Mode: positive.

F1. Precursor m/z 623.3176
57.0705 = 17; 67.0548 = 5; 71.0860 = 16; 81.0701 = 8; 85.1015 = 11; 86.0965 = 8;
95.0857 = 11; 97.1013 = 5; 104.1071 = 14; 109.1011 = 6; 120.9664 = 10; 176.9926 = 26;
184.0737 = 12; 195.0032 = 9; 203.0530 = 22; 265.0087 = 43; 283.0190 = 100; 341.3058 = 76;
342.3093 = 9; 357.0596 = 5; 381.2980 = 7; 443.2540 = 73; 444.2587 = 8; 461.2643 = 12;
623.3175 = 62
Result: Probably LPI 18:0, C27H53O12P, as [M+Na]+. (p = 0.71). Retention time: 6.8 min.
Annotated peaks: 57.0705: C4H9+ | 67.0548: C5H7+ | 71.0860: C5H11+ | 81.0701: C6H9+ | 85.1015: C6H13+ | 95.0857: C7H11+ | 97.1013: C7H13+ | 109.1011: C8H13+ | 176.9926: C3H7NaO5P+ | 184.0737: C9H12O4+• | 195.0032: C3H9NaO6P+ | 203.0530: C6H12NaO6+ | 265.0087: C6H11NaO8P+ | 283.0190: C6H13NaO9P+ | 341.3058: C21H41O3+ | 357.0596: C11H18O11P+ | 381.2980: C21H42NaO4+ | 443.2540: C21H41NaO6P+ | 461.2643: C21H43NaO7P+ | 623.3175: C27H53NaO12P+ (precursor)

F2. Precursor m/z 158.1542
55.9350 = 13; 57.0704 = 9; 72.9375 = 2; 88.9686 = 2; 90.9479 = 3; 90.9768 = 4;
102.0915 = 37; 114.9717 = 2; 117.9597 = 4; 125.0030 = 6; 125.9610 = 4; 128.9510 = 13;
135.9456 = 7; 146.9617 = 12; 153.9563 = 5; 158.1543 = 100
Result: Ion C9H20NO+, likely [M+H]+ of C9H19NO; structure open. Retention time: 6.8 min.

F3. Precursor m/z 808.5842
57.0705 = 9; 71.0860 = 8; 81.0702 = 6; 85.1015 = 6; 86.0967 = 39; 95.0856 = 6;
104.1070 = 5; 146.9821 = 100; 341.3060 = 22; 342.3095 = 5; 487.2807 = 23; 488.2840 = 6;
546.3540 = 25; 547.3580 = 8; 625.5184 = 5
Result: Best ion formula, uncertain: C44H84NNaO8P+. Likely class: Glycerophospholipids. (p = 0.67). Retention time: 6.8 min.
Annotated peaks: 57.0705: C4H9+ | 71.0860: C5H11+ | 81.0702: C6H9+ | 85.1015: C6H13+ | 86.0967: C5H12N+ | 95.0856: C7H11+ | 104.1070: C5H14NO+ | 146.9821: C2H5NaO4P+ | 341.3060: C21H41O3+ | 487.2807: C23H45NaO7P+ | 546.3540: C26H54NNaO7P+

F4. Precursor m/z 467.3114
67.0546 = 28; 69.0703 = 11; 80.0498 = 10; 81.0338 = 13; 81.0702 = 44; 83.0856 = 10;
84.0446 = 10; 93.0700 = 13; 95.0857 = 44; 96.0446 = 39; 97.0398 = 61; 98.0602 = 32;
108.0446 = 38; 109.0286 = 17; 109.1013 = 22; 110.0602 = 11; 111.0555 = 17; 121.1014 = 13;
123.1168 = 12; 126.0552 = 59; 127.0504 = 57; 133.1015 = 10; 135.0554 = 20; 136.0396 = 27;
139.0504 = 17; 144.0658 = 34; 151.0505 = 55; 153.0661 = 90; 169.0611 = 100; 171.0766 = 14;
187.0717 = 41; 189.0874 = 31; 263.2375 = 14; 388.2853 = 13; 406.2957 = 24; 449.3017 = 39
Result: Best ion formula, uncertain: C25H43N2O6+. (p = 0.82). Retention time: 6.8 min.
Annotated peaks: 67.0546: C5H7+ | 69.0703: C5H9+ | 80.0498: C5H6N+ | 81.0338: C5H5O+ | 81.0702: C6H9+ | 83.0856: C6H11+ | 84.0446: C4H6NO+ | 93.0700: C7H9+ | 95.0857: C7H11+ | 96.0446: C5H6NO+ | 97.0398: C4H5N2O+ | 98.0602: C5H8NO+ | 108.0446: C6H6NO+ | 109.0286: C6H5O2+ | 109.1013: C8H13+ | 110.0602: C6H8NO+ | 111.0555: C5H7N2O+ | 121.1014: C9H13+ | 123.1168: C9H15+ | 126.0552: C6H8NO2+ | 127.0504: C5H7N2O2+ | 133.1015: C10H13+ | 135.0554: C7H7N2O+ | 136.0396: C7H6NO2+ | 139.0504: C6H7N2O2+ | 144.0658: C6H10NO3+ | 151.0505: C7H7N2O2+ | 153.0661: C7H9N2O2+ | 169.0611: C7H9N2O3+ | 171.0766: C7H11N2O3+ | 187.0717: C7H11N2O4+ | 189.0874: C7H13N2O4+ | 263.2375: C18H31O+ | 388.2853: C24H38NO3+ (loss of CH5NO3) | 406.2957: C24H40NO4+ (loss of CH3NO2) | 449.3017: C25H41N2O5+ (loss of H2O)

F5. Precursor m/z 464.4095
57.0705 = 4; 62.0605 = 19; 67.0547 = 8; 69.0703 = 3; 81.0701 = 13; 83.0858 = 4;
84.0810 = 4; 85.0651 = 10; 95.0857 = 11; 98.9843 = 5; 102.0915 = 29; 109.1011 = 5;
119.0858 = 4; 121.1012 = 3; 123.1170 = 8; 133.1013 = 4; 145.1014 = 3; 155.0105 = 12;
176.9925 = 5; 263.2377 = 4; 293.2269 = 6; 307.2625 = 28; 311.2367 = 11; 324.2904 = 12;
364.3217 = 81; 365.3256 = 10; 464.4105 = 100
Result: Ion C29H54NO3+, likely [M+H]+ of C29H53NO3; structure open. Likely class: Fatty Acyls. (p = 0.80). Retention time: 6.8 min.
Annotated peaks: 57.0705: C4H9+ | 62.0605: C2H8NO+ | 67.0547: C5H7+ | 69.0703: C5H9+ | 81.0701: C6H9+ | 83.0858: C6H11+ | 84.0810: C5H10N+ | 85.0651: C5H9O+ | 95.0857: C7H11+ | 102.0915: C5H12NO+ | 109.1011: C8H13+ | 119.0858: C9H11+ | 121.1012: C9H13+ | 123.1170: C9H15+ | 133.1013: C10H13+ | 145.1014: C11H13+ | 263.2377: C18H31O+ | 307.2625: C20H35O2+ | 324.2904: C20H38NO2+ | 364.3217: C23H42NO2+ | 464.4105: C29H54NO3+ (precursor)
Ranked candidates for C29H53NO3 [M+H]+: CCCCCC=CCC=CCCCCCCCC(=O)OCCN1C(C)(C)CC(O)CC1(C)C (in silico) 0.20 | something else 0.80

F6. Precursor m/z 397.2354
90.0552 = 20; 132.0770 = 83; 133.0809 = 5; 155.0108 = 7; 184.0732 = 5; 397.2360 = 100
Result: Best ion formula, uncertain: C23H34NaO4+. Another ion of the same compound would help confirm this. Retention time: 6.7 min.

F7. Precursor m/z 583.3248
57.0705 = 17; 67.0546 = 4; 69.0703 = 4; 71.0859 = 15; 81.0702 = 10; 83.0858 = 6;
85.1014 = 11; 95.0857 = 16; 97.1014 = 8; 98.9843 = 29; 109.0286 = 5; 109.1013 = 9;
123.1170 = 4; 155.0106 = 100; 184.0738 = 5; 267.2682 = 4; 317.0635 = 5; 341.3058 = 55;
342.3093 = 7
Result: Probably LPI 18:0, C27H53O12P, as [M+H-H2O]+. (p = 0.84). Retention time: 6.7 min.
Annotated peaks: 57.0705: C4H9+ | 67.0546: C5H7+ | 69.0703: C5H9+ | 71.0859: C5H11+ | 81.0702: C6H9+ | 83.0858: C6H11+ | 85.1014: C6H13+ | 95.0857: C7H11+ | 97.1014: C7H13+ | 98.9843: H4O4P+ | 109.0286: C6H5O2+ | 109.1013: C8H13+ | 123.1170: C9H15+ | 155.0106: C3H8O5P+ | 267.2682: C18H35O+ | 317.0635: C9H18O10P+ | 341.3058: C21H41O3+

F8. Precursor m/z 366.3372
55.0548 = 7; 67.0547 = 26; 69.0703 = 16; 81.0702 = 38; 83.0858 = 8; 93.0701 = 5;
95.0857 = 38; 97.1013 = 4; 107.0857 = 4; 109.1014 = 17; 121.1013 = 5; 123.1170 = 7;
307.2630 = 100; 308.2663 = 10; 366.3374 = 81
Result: A weak lead: FA 18:2 ester of choline, C23H44NO2, [M]+. (p = 0.65). Retention time: 6.7 min.
Annotated peaks: 55.0548: C4H7+ | 67.0547: C5H7+ | 69.0703: C5H9+ | 81.0702: C6H9+ | 83.0858: C6H11+ | 93.0701: C7H9+ | 95.0857: C7H11+ | 97.1013: C7H13+ | 107.0857: C8H11+ | 109.1014: C8H13+ | 121.1013: C9H13+ | 123.1170: C9H15+ | 307.2630: C20H35O2+ (loss of C3H9N) | 366.3374: C23H44NO2+ (precursor)

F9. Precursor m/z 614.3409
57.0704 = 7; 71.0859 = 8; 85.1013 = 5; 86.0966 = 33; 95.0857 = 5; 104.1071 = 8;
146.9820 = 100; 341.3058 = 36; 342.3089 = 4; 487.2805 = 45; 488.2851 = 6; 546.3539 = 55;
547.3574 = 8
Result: Fragments with one fitting formula: 104.1071 C5H14NO+, 86.0966 C5H12N+, 71.0859 C5H11+, 57.0704 C4H9+. Retention time: 6.8 min.

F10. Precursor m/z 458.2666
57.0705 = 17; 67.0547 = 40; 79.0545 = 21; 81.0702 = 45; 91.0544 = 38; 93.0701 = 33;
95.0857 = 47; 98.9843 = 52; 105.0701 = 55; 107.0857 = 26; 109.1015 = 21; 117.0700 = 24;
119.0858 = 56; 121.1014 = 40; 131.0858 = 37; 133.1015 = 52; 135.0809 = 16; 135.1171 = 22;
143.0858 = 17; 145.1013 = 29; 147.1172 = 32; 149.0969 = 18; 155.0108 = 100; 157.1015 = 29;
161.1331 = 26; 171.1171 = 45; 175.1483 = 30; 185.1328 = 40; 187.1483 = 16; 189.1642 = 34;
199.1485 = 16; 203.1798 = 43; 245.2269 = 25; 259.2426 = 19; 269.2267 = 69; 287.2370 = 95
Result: Best ion formula, uncertain: C25H36N3O5+. The call may need more than this one scan. (p = 0.57). Retention time: 6.8 min.
Annotated peaks: 57.0705: C4H9+ | 67.0547: C5H7+ | 79.0545: C6H7+ | 81.0702: C6H9+ | 91.0544: C7H7+ | 93.0701: C7H9+ | 95.0857: C7H11+ | 105.0701: C8H9+ | 107.0857: C8H11+ | 109.1015: C8H13+ | 117.0700: C9H9+ | 119.0858: C9H11+ | 121.1014: C9H13+ | 131.0858: C10H11+ | 133.1015: C10H13+ | 135.0809: C9H11O+ | 135.1171: C10H15+ | 143.0858: C11H11+ | 145.1013: C11H13+ | 147.1172: C11H15+ | 149.0969: C10H13O+ | 157.1015: C12H13+ | 161.1331: C12H17+ | 171.1171: C13H15+ | 175.1483: C13H19+ | 185.1328: C14H17+ | 187.1483: C14H19+ | 189.1642: C14H21+ | 199.1485: C15H19+ | 203.1798: C15H23+ | 245.2269: C18H29+ | 259.2426: C19H31+ | 269.2267: C20H29+ | 287.2370: C20H31O+

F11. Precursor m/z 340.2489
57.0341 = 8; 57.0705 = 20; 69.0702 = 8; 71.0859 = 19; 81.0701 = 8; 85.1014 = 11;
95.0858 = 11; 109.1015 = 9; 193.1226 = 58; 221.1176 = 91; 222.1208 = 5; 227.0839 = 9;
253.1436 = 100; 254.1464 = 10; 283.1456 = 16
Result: Ion C19H34NO4+, likely [M+NH4]+ of C19H30O4; structure open. (p = 0.85). Retention time: 6.7 min.
Annotated peaks: 57.0341: C3H5O+ | 57.0705: C4H9+ | 69.0702: C5H9+ | 71.0859: C5H11+ | 81.0701: C6H9+ | 85.1014: C6H13+ | 95.0858: C7H11+ | 109.1015: C8H13+ | 193.1226: C12H17O2+ | 253.1436: C14H21O4+ (loss of C5H13N)

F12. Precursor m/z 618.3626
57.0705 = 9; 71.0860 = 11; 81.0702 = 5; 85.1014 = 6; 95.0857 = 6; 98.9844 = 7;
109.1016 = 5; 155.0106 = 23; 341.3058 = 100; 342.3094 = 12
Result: Probably LPI 18:0, C27H53O12P, as [M+NH4]+. (p = 0.79). Retention time: 6.8 min.
Annotated peaks: 57.0705: C4H9+ | 71.0860: C5H11+ | 81.0702: C6H9+ | 85.1014: C6H13+ | 95.0857: C7H11+ | 98.9844: H4O4P+ | 109.1016: C8H13+ | 155.0106: C3H8O5P+ | 341.3058: C21H41O3+

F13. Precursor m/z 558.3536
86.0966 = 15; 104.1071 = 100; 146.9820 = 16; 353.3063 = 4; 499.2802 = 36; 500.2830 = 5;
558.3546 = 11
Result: A weak lead: LPC 19:1, C27H54NO7P, [M+Na]+. (p = 0.51). Retention time: 6.7 min.
Annotated peaks: 86.0966: C5H12N+ | 104.1071: C5H14NO+ | 146.9820: C2H5NaO4P+ | 353.3063: C22H41O3+ | 499.2802: C24H45NaO7P+ (loss of C3H9N) | 558.3546: C27H54NNaO7P+ (precursor)

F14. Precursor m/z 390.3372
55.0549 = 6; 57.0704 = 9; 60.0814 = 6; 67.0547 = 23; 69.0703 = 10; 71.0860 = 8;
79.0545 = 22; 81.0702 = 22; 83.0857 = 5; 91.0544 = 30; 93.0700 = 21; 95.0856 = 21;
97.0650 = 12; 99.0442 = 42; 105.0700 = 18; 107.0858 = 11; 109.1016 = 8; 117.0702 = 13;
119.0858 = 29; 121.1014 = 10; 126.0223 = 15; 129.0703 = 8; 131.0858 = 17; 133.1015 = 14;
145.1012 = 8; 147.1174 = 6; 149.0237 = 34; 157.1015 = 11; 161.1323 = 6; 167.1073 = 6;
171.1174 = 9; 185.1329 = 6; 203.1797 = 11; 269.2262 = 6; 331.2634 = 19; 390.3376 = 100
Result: Probably FA 20:4 ester of choline, C25H44NO2, as [M]+. (p = 0.72). Retention time: 6.7 min.
Annotated peaks: 55.0549: C4H7+ | 57.0704: C4H9+ | 60.0814: C3H10N+ | 67.0547: C5H7+ | 69.0703: C5H9+ | 71.0860: C5H11+ | 79.0545: C6H7+ | 81.0702: C6H9+ | 83.0857: C6H11+ | 91.0544: C7H7+ | 93.0700: C7H9+ | 95.0856: C7H11+ | 97.0650: C6H9O+ | 99.0442: C5H7O2+ | 105.0700: C8H9+ | 107.0858: C8H11+ | 109.1016: C8H13+ | 117.0702: C9H9+ | 119.0858: C9H11+ | 121.1014: C9H13+ | 129.0703: C10H9+ | 131.0858: C10H11+ | 133.1015: C10H13+ | 145.1012: C11H13+ | 147.1174: C11H15+ | 157.1015: C12H13+ | 161.1323: C12H17+ | 167.1073: C10H15O2+ | 171.1174: C13H15+ | 185.1329: C14H17+ | 203.1797: C15H23+ | 331.2634: C22H35O2+ (loss of C3H9N) | 390.3376: C25H44NO2+ (precursor)

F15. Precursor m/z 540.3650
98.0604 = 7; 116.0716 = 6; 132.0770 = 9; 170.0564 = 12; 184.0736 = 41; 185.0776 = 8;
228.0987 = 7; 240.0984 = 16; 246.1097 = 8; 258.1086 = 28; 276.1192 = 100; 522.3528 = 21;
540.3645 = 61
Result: Best ion formula, uncertain: C26H55NO8P+. The call may need more than this one scan. Retention time: 6.7 min.

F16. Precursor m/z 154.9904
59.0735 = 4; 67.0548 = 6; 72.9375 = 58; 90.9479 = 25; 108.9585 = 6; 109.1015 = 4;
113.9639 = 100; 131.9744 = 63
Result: Reads as inorganic or metal-containing ion. (p = 0.80). Retention time: 6.7 min.
